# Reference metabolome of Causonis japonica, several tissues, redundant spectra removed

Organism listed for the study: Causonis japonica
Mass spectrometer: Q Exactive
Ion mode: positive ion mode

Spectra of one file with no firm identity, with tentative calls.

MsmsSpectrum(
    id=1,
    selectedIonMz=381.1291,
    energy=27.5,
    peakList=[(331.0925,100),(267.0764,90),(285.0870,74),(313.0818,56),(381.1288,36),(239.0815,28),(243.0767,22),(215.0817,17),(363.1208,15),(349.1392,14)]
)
Likely formula C17H20N2O8 ([M+H]+, ion C17H21N2O8+). Confidence 0.86.
Peak formulas, by exact mass: 381.1288: C17H21N2O8+ (precursor); 363.1208: C17H19N2O7+ (H2O lost); 331.0925: C16H15N2O6+ (CH6O2 lost); 313.0818: C16H13N2O5+ (CH8O3 lost); 285.0870: C15H13N2O4+ (C2H8O4 lost); 267.0764: C15H11N2O3+; 243.0767: C13H11N2O3+; 239.0815: C14H11N2O2+; 215.0817: C12H11N2O2+

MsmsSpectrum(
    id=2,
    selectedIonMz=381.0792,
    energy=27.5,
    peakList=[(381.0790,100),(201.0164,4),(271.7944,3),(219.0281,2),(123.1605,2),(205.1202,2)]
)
Likely formula C15H18O10 ([M+Na]+, ion C15H18NaO10+).

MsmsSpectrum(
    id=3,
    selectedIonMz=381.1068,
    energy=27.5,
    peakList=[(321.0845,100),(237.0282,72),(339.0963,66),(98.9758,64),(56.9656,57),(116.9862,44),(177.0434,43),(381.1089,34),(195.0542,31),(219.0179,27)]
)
Likely calcium adduct ion: CaC10H28NO9Cl+. Confidence 0.64.

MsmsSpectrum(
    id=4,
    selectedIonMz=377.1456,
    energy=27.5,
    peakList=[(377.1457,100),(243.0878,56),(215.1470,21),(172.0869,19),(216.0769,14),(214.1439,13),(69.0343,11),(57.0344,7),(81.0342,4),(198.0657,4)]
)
[M+H]+ of C17H20N4O6, probably Riboflavin, Cc1cc2nc3c(=O)[nH]c(=O)nc-3n(CC(O)C(O)C(O)CO)c2cc1C. Confidence 0.86.
Structure candidates for C17H20N4O6 [M+H]+, most likely first: Riboflavin, Cc1cc2nc3c(=O)[nH]c(=O)nc-3n(CC(O)C(O)C(O)CO)c2cc1C 86%; Cc1cc2nc3[nH]c(=O)n(CC(O)C(O)C(O)CO)c(=O)c3nc2cc1C 3%; other 11%
Peak formulas, by exact mass: 377.1457: C17H21N4O6+ (precursor); 216.0769: C11H10N3O2+; 198.0657: C11H8N3O+; 172.0869: C10H10N3+; 81.0342: C5H5O+; 69.0343: C4H5O+; 57.0344: C3H5O+

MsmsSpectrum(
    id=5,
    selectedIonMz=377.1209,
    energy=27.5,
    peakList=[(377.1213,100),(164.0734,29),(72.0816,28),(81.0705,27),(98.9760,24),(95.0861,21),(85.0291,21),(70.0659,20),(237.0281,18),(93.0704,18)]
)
Fragments with one fitting formula: 95.0861 C7H11+, 93.0704 C7H9+, 85.0291 C4H5O2+, 81.0705 C6H9+, 70.0659 C4H8N+. Often a marker: 70.0659 (proline immonium); isomers are possible.

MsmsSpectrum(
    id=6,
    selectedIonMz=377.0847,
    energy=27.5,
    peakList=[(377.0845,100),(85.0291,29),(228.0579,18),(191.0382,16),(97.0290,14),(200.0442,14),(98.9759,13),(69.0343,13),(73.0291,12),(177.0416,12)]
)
Fragments with one fitting formula: 97.0290 C5H5O2+, 85.0291 C4H5O2+, 73.0291 C3H5O2+, 69.0343 C4H5O+.

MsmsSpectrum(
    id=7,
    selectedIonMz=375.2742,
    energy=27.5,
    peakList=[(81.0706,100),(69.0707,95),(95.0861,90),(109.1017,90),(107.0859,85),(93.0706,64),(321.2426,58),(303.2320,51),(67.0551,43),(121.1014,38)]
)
Likely formula C20H38O6 ([M+H]+, ion C20H39O6+). Confidence 0.85.
Peak formulas, by exact mass: 321.2426: C20H33O3+ (3 H2O lost); 303.2320: C20H31O2+ (H8O4 lost); 121.1014: C9H13+; 109.1017: C8H13+; 107.0859: C8H11+; 95.0861: C7H11+; 93.0706: C7H9+; 81.0706: C6H9+; 69.0707: C5H9+; 67.0551: C5H7+

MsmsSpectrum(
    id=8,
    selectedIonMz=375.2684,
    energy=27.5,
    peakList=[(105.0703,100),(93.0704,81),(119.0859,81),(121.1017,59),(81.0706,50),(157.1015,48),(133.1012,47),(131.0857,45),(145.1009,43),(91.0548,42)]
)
Tentative composition C27H35O+. Confidence 0.74.
Structure candidates, most likely first: 3-hydroxy-10'-apo-alpha-carotenal, CC(C=CC=O)=CC=CC=C(C)C=CC=C(C)C=CC1C(C)=CC(O)CC1(C)C as [M+H-H2O]+ 13%; CC(C=CC=O)=CC=CC=C(C)C=CC=C(C)C=CC1C(C)=CC=CC1(C)C as [M+H]+ (in silico) 9%; other 78%
Peak formulas, by exact mass: 157.1015: C12H13+; 145.1009: C11H13+; 133.1012: C10H13+; 131.0857: C10H11+; 121.1017: C9H13+; 119.0859: C9H11+; 105.0703: C8H9+; 93.0704: C7H9+; 91.0548: C7H7+; 81.0706: C6H9+

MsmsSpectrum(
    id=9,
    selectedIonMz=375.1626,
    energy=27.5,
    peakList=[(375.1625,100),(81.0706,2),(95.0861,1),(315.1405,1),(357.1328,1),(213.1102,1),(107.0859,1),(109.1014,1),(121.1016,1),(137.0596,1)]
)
Precursor loses C6H10O5 to 213.1102. Fragments with one fitting formula: 121.1016 C9H13+, 109.1014 C8H13+, 107.0859 C8H11+, 95.0861 C7H11+, 81.0706 C6H9+.

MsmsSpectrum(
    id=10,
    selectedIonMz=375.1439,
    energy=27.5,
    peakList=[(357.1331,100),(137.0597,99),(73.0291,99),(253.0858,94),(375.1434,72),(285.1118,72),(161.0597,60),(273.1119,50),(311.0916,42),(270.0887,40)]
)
Tentatively COc1cc(C2Oc3c(OC)cc(C(=O)CCO)cc3C2CO)ccc1O or a related isomer (C20H22O7, [M+H]+). Confidence 0.50.
Structure candidates for C20H22O7 [M+H]+, most likely first: COc1cc(C2Oc3c(OC)cc(C(=O)CCO)cc3C2CO)ccc1O 36%; other 64%
Peak formulas, by exact mass: 375.1434: C20H23O7+ (precursor); 357.1331: C20H21O6+ (H2O lost); 311.0916: C18H15O5+ (C2H8O2 lost); 285.1118: C17H17O4+ (C3H6O3 lost); 273.1119: C16H17O4+; 270.0887: C16H14O4+•; 253.0858: C16H13O3+; 161.0597: C10H9O2+; 137.0597: C8H9O2+; 73.0291: C3H5O2+

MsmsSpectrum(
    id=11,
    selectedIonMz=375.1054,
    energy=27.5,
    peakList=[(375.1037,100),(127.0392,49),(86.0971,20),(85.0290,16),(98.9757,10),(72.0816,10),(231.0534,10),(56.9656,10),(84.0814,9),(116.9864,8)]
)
Fragments with one fitting formula: 127.0392 C6H7O3+, 86.0971 C5H12N+, 85.0290 C4H5O2+, 84.0814 C5H10N+. Often a marker: 86.0971 (leucine or isoleucine immonium), 84.0814 (lysine or pipecolate immonium); isomers are possible.

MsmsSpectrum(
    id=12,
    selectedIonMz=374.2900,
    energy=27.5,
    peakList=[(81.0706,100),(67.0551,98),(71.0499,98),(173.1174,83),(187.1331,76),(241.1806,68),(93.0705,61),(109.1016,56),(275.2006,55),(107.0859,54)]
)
Likely formula C20H36O5 ([M+NH4]+, ion C20H40NO5+). Confidence 0.84.
Peak formulas, by exact mass: 275.2006: C18H27O2+ (C2H13NO3 lost); 241.1806: C14H25O3+; 187.1331: C10H19O3+; 173.1174: C9H17O3+; 109.1016: C8H13+; 107.0859: C8H11+; 93.0705: C7H9+; 81.0706: C6H9+; 71.0499: C4H7O+; 67.0551: C5H7+

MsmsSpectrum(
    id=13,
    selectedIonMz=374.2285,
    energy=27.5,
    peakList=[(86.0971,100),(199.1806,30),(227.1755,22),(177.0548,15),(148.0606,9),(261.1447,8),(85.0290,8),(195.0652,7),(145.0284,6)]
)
Tentatively Ile-Ile-Glu, CCC(C)C(N)C(=O)NC(C(=O)NC(CCC(=O)O)C(=O)O)C(C)CC or a related isomer (C17H31N3O6, [M+H]+). Confidence 0.51.
Structure candidates for C17H31N3O6 [M+H]+, most likely first: Ile-Ile-Glu, CCC(C)C(N)C(=O)NC(C(=O)NC(CCC(=O)O)C(=O)O)C(C)CC 16%; Leu-Leu-Glu, CC(C)CC(N)C(=O)NC(CC(C)C)C(=O)NC(CCC(=O)O)C(=O)O 10%; Ile-Leu-Glu, CCC(C)C(N)C(=O)NC(CC(C)C)C(=O)NC(CCC(=O)O)C(=O)O 7%; Leu-Ile-Glu, CCC(C)C(NC(=O)C(N)CC(C)C)C(=O)NC(CCC(=O)O)C(=O)O 5%; other 62%
Peak formulas, by exact mass: 261.1447: C11H21N2O5+; 227.1755: C12H23N2O2+; 199.1806: C11H23N2O+; 195.0652: C10H11O4+; 177.0548: C10H9O3+; 148.0606: C5H10NO4+; 145.0284: C9H5O2+; 86.0971: C5H12N+; 85.0290: C4H5O2+

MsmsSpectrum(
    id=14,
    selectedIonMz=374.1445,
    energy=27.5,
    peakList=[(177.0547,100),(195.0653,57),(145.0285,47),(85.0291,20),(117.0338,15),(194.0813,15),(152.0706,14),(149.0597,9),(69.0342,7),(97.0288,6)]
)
Tentatively COc1cc(C=CC(=O)O)ccc1OC1OC(CO)C(O)C(O)C1O or a related isomer (C16H20O9, [M+NH4]+). Class: Organooxygen compounds. Confidence 0.59.
Structure candidates for C16H20O9 [M+NH4]+, most likely first: COc1cc(C=CC(=O)O)ccc1OC1OC(CO)C(O)C(O)C1O 59%; Feruloyl Hexoside, COc1cc(C=CC(=O)OC2OC(CO)C(O)C(O)C2O)ccc1O 12%; other 29%
Peak formulas, by exact mass: 195.0653: C10H11O4+; 194.0813: C10H12NO3+; 177.0547: C10H9O3+; 152.0706: C8H10NO2+; 149.0597: C9H9O2+; 145.0285: C9H5O2+; 117.0338: C8H5O+; 97.0288: C5H5O2+; 85.0291: C4H5O2+; 69.0342: C4H5O+

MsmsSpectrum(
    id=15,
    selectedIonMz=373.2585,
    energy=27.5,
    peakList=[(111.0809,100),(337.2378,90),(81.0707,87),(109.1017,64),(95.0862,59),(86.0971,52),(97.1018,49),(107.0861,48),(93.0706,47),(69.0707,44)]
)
Precursor loses 2 H2O to 337.2378. Fragments with one fitting formula: 111.0809 C7H11O+, 109.1017 C8H13+, 107.0861 C8H11+, 97.1018 C7H13+, 95.0862 C7H11+, 93.0706 C7H9+, 86.0971 C5H12N+, 81.0707 C6H9+. Often a marker: 86.0971 (leucine or isoleucine immonium); isomers are possible.

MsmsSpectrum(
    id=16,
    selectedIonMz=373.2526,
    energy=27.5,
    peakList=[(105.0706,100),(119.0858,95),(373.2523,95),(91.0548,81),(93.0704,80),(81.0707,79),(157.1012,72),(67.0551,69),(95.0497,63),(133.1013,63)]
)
Formula candidates: C27H33O+ 0.88; C19H37N2O3S+ 0.10. Under C27H33O+: peaks explained: 157.1012 C12H13+, 133.1013 C10H13+, 119.0858 C9H11+, 105.0706 C8H9+, 95.0497 C6H7O+, 93.0704 C7H9+, 91.0548 C7H7+, 81.0707 C6H9+, 67.0551 C5H7+.

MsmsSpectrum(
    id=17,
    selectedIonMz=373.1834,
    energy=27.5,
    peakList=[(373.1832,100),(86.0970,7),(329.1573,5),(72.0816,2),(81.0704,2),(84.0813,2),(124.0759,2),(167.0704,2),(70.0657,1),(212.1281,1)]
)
Fragments with one fitting formula: 124.0759 C7H10NO+, 86.0970 C5H12N+, 84.0813 C5H10N+, 81.0704 C6H9+, 72.0816 C4H10N+, 70.0657 C4H8N+. Often a marker: 86.0970 (leucine or isoleucine immonium), 84.0813 (lysine or pipecolate immonium), 70.0657 (proline immonium); isomers are possible.

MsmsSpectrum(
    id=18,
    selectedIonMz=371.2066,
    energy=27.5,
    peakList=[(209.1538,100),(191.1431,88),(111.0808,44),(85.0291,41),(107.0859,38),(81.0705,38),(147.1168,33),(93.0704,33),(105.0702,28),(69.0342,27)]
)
Precursor loses C6H10O5 to 209.1538, C6H12O6 to 191.1431. Fragments with one fitting formula: 147.1168 C11H15+, 111.0808 C7H11O+, 107.0859 C8H11+, 105.0702 C8H9+, 93.0704 C7H9+, 85.0291 C4H5O2+, 81.0705 C6H9+, 69.0342 C4H5O+.

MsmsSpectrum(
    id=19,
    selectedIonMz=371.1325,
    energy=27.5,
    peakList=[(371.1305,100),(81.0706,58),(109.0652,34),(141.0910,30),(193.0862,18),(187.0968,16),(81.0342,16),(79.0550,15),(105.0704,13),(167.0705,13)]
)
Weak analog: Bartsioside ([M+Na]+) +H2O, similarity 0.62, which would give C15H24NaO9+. Formula candidates: C17H23O9+ 0.29. Fragments with one fitting formula: 141.0910 C8H13O2+, 109.0652 C7H9O+, 105.0704 C8H9+, 81.0706 C6H9+, 81.0342 C5H5O+, 79.0550 C6H7+.

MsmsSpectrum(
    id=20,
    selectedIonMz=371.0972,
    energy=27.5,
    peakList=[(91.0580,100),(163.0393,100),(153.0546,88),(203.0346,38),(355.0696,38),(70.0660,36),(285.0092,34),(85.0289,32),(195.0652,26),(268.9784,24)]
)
Precursor loses C6H8O6 to 195.0652. Fragments with one fitting formula: 85.0289 C4H5O2+.

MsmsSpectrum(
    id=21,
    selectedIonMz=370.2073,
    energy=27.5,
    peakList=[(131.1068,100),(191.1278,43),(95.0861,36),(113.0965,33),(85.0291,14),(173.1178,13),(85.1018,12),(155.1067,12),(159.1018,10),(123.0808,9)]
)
Formula candidates: C15H32NO9+ 0.85. If right, neutral C15H28O9, [M+NH4]+. Under C15H32NO9+: assigned ions: 191.1278 C9H19O4+, 173.1178 C9H17O3+, 159.1018 C8H15O3+, 155.1067 C9H15O2+, 131.1068 C7H15O2+, 123.0808 C8H11O+, 113.0965 C7H13O+, 95.0861 C7H11+, 85.1018 C6H13+, 85.0291 C4H5O2+.

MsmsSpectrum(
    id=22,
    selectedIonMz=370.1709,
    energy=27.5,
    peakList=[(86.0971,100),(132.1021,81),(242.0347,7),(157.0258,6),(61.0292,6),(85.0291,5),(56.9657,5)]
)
Tentative composition C14H28NO10+. This spectrum alone may not be enough to confirm it. Confidence 0.60.
Peak formulas, by exact mass: 85.0291: C4H5O2+; 61.0292: C2H5O2+

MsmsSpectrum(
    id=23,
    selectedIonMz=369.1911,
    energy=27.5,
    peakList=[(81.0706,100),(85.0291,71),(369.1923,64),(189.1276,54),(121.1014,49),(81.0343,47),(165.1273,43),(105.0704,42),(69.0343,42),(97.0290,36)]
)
Precursor loses C6H12O6 to 189.1276. Fragments with one fitting formula: 121.1014 C9H13+, 105.0704 C8H9+, 97.0290 C5H5O2+, 85.0291 C4H5O2+, 81.0706 C6H9+, 81.0343 C5H5O+.

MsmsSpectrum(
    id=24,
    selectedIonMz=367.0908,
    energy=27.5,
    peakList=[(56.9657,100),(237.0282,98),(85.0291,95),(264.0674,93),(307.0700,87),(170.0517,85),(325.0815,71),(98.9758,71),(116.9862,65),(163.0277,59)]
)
Precursor loses C2H2O to 325.0815, C2H4O2 to 307.0700. Fragments with one fitting formula: 85.0291 C4H5O2+.

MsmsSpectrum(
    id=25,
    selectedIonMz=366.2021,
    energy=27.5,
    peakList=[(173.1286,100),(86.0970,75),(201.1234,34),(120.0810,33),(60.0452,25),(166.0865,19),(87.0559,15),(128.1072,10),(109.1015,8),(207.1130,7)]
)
Tentatively Ser-Leu-Phe, CC(C)CC(NC(=O)C(N)CO)C(=O)NC(Cc1ccccc1)C(=O)O or a related isomer (C18H27N3O5, [M+H]+). Confidence 0.53.
Structure candidates for C18H27N3O5 [M+H]+, most likely first: Ser-Leu-Phe, CC(C)CC(NC(=O)C(N)CO)C(=O)NC(Cc1ccccc1)C(=O)O 26%; Ser-Ile-Phe, CCC(C)C(NC(=O)C(N)CO)C(=O)NC(Cc1ccccc1)C(=O)O 7%; other 67%
Peak formulas, by exact mass: 207.1130: C11H15N2O2+; 201.1234: C9H17N2O3+; 173.1286: C8H17N2O2+; 166.0865: C9H12NO2+; 128.1072: C7H14NO+; 120.0810: C8H10N+; 109.1015: C8H13+; 87.0559: C3H7N2O+; 86.0970: C5H12N+; 60.0452: C2H6NO+

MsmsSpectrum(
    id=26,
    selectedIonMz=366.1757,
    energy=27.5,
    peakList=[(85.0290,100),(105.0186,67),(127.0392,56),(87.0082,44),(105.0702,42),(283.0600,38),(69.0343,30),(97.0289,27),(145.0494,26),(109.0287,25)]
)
Tentatively CCC=CCCOC1OC(COC(=O)CC(=O)O)C(O)C(O)C1O or a related isomer (C15H24O9, [M+NH4]+). Confidence 0.51.
Structure candidates for C15H24O9 [M+NH4]+, most likely first: CCC=CCCOC1OC(COC(=O)CC(=O)O)C(O)C(O)C1O 43%; other 57%
Peak formulas, by exact mass: 145.0494: C6H9O4+; 127.0392: C6H7O3+; 109.0287: C6H5O2+; 105.0702: C8H9+; 105.0186: C3H5O4+; 97.0289: C5H5O2+; 87.0082: C3H3O3+; 85.0290: C4H5O2+; 69.0343: C4H5O+

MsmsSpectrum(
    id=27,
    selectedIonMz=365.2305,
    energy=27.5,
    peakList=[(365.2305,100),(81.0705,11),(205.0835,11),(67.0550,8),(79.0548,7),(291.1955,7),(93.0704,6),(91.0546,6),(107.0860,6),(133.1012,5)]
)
Fragments with one fitting formula: 133.1012 C10H13+, 107.0860 C8H11+, 93.0704 C7H9+, 91.0546 C7H7+, 81.0705 C6H9+, 79.0548 C6H7+, 67.0550 C5H7+. Often a marker: 91.0546 (benzyl or tropylium); isomers are possible.

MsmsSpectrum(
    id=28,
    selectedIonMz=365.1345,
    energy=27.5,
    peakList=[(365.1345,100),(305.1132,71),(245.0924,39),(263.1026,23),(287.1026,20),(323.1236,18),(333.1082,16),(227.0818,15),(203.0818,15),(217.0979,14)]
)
Likely formula C17H20N2O7 ([M+H]+, ion C17H21N2O7+). Confidence 0.86.
Peak formulas, by exact mass: 365.1345: C17H21N2O7+ (precursor); 333.1082: C16H17N2O6+ (CH4O lost); 323.1236: C15H19N2O6+ (C2H2O lost); 305.1132: C15H17N2O5+ (C2H4O2 lost); 287.1026: C15H15N2O4+ (C2H6O3 lost); 263.1026: C13H15N2O4+; 245.0924: C13H13N2O3+; 227.0818: C13H11N2O2+; 217.0979: C12H13N2O2+; 203.0818: C11H11N2O2+

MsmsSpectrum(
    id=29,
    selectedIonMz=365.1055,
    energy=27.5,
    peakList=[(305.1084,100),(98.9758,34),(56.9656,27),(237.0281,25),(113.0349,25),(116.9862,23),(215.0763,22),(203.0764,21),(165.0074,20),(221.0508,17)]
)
Fragments with one fitting formula: 113.0349 C4H5N2O2+.

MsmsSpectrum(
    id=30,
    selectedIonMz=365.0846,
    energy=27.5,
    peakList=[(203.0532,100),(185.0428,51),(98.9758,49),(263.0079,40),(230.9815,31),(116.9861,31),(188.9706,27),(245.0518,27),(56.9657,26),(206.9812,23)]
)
Not annotated.

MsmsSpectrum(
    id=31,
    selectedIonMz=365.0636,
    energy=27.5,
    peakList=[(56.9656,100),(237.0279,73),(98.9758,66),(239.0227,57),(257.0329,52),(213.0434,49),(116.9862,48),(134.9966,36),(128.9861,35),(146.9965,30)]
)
Likely calcium adduct ion: CaC11H19NO10+. Confidence 0.67.

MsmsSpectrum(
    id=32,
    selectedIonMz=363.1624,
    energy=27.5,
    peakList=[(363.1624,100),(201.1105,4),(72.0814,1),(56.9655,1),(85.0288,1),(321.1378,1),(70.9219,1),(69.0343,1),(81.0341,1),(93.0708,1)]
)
Precursor loses C6H10O5 to 201.1105. Fragments with one fitting formula: 85.0288 C4H5O2+, 81.0341 C5H5O+, 72.0814 C4H10N+, 69.0343 C4H5O+.

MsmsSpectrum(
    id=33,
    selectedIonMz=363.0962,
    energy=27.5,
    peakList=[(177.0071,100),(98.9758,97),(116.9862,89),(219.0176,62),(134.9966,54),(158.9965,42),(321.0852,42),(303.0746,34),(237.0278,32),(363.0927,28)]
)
Likely calcium adduct ion: CaC13H23O9+. Confidence 0.58.

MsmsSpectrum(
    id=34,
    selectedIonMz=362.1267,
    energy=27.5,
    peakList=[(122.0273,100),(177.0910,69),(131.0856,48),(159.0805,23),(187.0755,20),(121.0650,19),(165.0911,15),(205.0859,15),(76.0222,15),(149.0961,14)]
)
Formula candidates: C15H24NO7S+ 0.50. Fragments with one fitting formula: 149.0961 C10H13O+, 131.0856 C10H11+, 121.0650 C8H9O+.
